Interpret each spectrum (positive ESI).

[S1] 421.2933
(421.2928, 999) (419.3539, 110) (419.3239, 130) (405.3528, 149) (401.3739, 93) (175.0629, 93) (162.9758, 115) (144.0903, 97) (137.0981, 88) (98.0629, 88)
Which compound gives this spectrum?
Ion formula probably C23H42NaO5+. This ion alone may not settle the call. RT = 7.7 min

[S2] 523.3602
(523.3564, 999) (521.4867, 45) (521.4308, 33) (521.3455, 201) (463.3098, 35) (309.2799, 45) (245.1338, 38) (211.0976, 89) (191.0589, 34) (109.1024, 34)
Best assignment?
The ion is C28H52NaO7+. This ion alone may not settle the call. RT = 7.7 min

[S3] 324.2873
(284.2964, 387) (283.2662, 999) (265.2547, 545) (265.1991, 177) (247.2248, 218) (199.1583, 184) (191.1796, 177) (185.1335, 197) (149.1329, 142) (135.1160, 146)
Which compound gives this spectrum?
Ion formula probably C20H38NO2+. Confidence 0.66. RT = 7.8 min.
Fragment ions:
  135.1160 = C10H15+
  149.1329 = C11H17+
  191.1796 = C14H23+
  265.2547 = C18H33O+ (loss of C2H5NO)
  283.2662 = C18H35O2+ (loss of C2H3N)

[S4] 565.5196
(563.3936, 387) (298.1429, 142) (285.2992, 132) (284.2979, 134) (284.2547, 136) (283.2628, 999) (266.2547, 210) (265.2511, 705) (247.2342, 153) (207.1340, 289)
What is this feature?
Ion formula probably C36H69O4+. Confidence 0.81. RT = 7.8 min.
Fragment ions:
  265.2511 = C18H33O+
  283.2628 = C18H35O2+

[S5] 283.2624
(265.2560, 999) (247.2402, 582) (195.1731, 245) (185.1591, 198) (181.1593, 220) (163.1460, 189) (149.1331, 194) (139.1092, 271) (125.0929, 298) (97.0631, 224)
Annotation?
The ion is C18H35O2+. RT = 7.8 min

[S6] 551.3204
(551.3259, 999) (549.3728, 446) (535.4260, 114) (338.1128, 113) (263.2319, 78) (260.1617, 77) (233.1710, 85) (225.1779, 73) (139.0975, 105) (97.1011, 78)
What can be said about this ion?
Low-mass fragments fit 97.1011 C7H13+. No confident formula. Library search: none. RT = 7.9 min

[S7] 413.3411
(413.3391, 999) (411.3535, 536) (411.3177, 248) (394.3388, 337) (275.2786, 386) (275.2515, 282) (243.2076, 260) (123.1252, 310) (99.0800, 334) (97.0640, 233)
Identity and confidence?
No confident formula. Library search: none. RT = 8.0 min

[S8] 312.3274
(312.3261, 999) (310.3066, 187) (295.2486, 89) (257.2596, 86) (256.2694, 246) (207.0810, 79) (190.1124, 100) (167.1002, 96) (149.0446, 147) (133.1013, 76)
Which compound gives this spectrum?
Ion formula probably C20H42NO+. This scan alone may not settle the call. RT = 8.0 min

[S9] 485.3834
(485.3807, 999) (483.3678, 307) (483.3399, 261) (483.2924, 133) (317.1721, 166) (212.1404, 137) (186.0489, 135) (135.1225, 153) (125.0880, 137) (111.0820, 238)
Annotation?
Low-mass fragments fit 111.0820 C7H11O+. No confident formula. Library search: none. RT = 8.0 min

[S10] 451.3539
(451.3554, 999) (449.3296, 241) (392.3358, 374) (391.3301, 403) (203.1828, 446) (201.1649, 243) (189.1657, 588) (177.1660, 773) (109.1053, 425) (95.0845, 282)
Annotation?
Ion formula probably C31H47O2+. This scan alone may not settle the call. Much of the strong signal is not assigned to this ion. RT = 8.0 min

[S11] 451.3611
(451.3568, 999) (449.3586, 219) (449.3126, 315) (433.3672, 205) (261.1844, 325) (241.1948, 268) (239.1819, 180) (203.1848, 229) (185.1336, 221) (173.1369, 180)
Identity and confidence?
Ion formula probably C31H47O2+. This scan alone may not settle the call. Much of the strong signal is not assigned to this ion. RT = 8.1 min

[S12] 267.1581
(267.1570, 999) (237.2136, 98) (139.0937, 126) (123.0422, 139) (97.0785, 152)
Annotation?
Ion formula probably C15H23O4+. This scan alone may not settle the call. RT = 8.1 min

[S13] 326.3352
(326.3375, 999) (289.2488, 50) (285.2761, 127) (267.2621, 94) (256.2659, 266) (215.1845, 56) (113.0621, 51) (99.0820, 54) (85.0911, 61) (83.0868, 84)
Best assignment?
Mass differences fit C3H9N to 267.2621. Low-mass fragments fit 99.0820 C6H11O+, 83.0868 C6H11+. No confident formula. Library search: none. RT = 8.2 min

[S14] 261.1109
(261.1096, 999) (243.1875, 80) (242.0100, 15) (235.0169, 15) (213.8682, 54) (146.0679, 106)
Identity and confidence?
Ion formula probably C13H18NaO4+. This ion alone may not settle the call. RT = 8.3 min

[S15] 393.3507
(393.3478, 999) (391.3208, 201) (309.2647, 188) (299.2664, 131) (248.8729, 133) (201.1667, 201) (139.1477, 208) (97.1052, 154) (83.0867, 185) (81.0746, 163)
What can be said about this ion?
Low-mass fragments fit 139.1477 C10H19+, 83.0867 C6H11+. No confident formula. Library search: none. RT = 8.3 min

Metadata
Source given for the study: environmental samples
Instrument: maXis
Study design: Soil swabs were collected near human cadavers placed outdoors at three facilities across four seasons to follow metabolite changes during decomposition. Blank swabs and solvent blanks were included.
Treatment: cadaver decomposition
Method: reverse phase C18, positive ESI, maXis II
Setting: temperate forest facility
Material: soil swab near human cadaver
Data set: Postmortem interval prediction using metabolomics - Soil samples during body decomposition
